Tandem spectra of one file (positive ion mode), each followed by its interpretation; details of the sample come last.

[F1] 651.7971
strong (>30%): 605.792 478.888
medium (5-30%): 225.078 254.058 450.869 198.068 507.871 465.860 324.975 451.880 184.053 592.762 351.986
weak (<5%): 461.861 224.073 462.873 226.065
Ion formula C24H14Br3ClNO2S+; adduct and structure open. RT 8.9 min.

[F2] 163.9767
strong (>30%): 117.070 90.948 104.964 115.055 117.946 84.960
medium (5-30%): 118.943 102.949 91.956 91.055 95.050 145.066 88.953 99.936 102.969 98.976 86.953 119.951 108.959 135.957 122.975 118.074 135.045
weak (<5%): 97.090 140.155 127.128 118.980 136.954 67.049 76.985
Likely inorganic or metal-containing ion. (p = 0.80). RT 8.6 min.

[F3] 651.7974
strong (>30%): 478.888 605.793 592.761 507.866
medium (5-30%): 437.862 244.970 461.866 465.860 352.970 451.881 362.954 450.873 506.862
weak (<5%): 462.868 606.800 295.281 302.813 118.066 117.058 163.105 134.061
Likely inorganic or metal-containing ion. (p = 0.80). RT 9.1 min.

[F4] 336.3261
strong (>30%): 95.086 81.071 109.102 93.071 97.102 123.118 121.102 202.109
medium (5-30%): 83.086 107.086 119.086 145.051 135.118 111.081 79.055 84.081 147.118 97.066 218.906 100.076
Tentatively the lipid FA 22:2 amide (C22H41NO, [M+H]+). (p = 0.73). RT 9.1 min.
Peak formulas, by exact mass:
147.118 C11H15+
135.118 C10H15+
123.118 C9H15+
121.102 C9H13+
119.086 C9H11+
111.081 C7H11O+
109.102 C8H13+
107.086 C8H11+
100.076 C5H10NO+
97.102 C7H13+
97.066 C6H9O+
95.086 C7H11+
93.071 C7H9+
84.081 C5H10N+
83.086 C6H11+
81.071 C6H9+
79.055 C6H7+

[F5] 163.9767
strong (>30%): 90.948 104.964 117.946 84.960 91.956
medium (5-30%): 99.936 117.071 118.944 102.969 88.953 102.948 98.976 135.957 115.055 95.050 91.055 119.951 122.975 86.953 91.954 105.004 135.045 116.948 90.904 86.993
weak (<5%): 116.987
Likely inorganic or metal-containing ion. (p = 0.80). RT 8.8 min.

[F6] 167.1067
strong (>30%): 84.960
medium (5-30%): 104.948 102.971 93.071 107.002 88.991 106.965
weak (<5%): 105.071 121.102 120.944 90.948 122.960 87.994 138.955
Best ion formula, uncertain: C10H15O2+. Some main peaks are unassigned, so the spectrum may be mixed. RT 8.9 min.

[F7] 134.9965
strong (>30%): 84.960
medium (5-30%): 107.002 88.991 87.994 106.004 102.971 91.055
Probably not a sample metabolite as such: calcium adduct ion, CaC2H7O4+. (p = 0.92). RT 8.8 min.

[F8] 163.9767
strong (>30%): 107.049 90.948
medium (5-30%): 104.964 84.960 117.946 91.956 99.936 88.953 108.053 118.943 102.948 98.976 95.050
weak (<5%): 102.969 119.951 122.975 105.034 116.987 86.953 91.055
Likely inorganic or metal-containing ion. (p = 0.80). RT 9.1 min.

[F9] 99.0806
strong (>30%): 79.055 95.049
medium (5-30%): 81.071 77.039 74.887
C6H11O+; most likely C6H10O as [M+H]+. No structure assigned. RT 8.7 min.

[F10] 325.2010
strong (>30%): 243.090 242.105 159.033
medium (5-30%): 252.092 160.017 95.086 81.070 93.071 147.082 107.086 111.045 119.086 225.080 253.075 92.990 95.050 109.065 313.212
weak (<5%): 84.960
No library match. No formula scored well. By mass alone: 119.086 C9H11+, 109.065 C7H9O+, 95.086 C7H11+, 95.050 C6H7O+, 81.070 C6H9+. RT 9.2 min.

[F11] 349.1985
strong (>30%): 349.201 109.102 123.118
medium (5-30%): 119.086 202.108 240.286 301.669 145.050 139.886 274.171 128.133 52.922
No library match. No formula scored well. By mass alone: 145.050 C6H9O4+, 123.118 C9H15+, 119.086 C9H11+. RT 9.1 min.

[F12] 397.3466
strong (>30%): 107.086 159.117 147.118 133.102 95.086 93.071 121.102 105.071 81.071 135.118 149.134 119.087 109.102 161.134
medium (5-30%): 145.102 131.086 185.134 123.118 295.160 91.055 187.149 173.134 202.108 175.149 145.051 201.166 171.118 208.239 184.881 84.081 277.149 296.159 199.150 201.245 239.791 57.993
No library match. No formula scored well. By mass alone: 159.117 C12H15+, 145.102 C11H13+, 145.051 C7H5N4+, 131.086 C10H11+, 107.086 C8H11+, 84.081 C5H10N+, 81.071 C6H9+. RT 9.0 min.

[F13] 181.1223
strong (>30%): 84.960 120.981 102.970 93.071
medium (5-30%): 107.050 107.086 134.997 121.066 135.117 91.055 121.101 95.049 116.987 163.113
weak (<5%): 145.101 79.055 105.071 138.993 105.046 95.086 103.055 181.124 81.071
Tentatively Dihydroactinidiolide, CC1(C)CCCC2(C)OC(=O)C=C12 (C11H16O2, [M+H]+). Some main peaks are unassigned, so the spectrum may be mixed. RT 9.0 min.

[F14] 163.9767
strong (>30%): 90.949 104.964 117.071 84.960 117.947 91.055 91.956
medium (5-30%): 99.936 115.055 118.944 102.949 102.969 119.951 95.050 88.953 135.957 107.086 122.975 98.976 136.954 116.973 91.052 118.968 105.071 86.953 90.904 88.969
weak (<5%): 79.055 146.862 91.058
Likely inorganic or metal-containing ion. (p = 0.80). RT 8.7 min.

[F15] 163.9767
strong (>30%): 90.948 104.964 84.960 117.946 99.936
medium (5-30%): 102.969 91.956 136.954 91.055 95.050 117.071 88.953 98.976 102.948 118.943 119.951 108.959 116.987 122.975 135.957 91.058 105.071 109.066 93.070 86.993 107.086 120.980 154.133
Likely inorganic or metal-containing ion. (p = 0.80). RT 8.9 min.

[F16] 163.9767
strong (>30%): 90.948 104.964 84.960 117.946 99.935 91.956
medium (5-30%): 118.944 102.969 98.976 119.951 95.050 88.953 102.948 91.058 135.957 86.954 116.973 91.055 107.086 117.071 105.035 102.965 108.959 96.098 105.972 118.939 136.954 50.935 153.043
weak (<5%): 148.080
Likely inorganic or metal-containing ion. (p = 0.80). RT 9.0 min.

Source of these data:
Mass spectrometer: Thermo Fusion
Run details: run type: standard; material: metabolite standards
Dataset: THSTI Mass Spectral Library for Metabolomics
